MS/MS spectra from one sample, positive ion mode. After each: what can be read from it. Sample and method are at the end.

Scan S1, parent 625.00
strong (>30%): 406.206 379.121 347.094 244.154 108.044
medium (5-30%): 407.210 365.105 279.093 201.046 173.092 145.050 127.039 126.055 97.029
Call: Likely inorganic or metal-containing ion. This scan alone may not settle the call. RT 0.6 min.

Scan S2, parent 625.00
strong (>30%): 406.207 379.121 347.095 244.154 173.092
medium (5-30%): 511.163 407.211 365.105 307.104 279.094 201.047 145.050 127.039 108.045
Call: Likely inorganic or metal-containing ion. This scan alone may not settle the call. RT 0.6 min.

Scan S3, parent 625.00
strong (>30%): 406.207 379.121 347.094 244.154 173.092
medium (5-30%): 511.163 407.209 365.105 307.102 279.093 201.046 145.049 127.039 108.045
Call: Likely inorganic or metal-containing ion. This scan alone may not settle the call. RT 0.6 min.

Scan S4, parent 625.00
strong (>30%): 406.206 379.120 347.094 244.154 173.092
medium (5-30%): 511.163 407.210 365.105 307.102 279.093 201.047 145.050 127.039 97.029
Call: Likely inorganic or metal-containing ion. This scan alone may not settle the call. RT 0.6 min.

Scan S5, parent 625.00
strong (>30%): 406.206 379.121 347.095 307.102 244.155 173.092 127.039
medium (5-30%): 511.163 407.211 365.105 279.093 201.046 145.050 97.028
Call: Likely inorganic or metal-containing ion. This scan alone may not settle the call. RT 0.6 min.

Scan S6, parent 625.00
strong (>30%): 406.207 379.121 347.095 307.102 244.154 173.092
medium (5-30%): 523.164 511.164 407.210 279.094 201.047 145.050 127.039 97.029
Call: Likely inorganic or metal-containing ion. This scan alone may not settle the call. RT 0.6 min.

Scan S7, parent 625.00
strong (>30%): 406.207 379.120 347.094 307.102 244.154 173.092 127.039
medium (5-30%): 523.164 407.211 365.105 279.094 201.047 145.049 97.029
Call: Likely inorganic or metal-containing ion. This scan alone may not settle the call. RT 0.6 min.

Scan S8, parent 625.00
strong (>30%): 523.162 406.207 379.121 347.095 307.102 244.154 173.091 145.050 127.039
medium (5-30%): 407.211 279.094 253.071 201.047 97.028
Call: Likely inorganic or metal-containing ion. This scan alone may not settle the call. RT 0.6 min.

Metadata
Source given for the study: cover crops
This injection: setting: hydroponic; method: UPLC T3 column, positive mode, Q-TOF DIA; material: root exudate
Study: CoverCrop RootExudates LCMS/MS DIA
Tags: cover crops, root exudates
MassIVE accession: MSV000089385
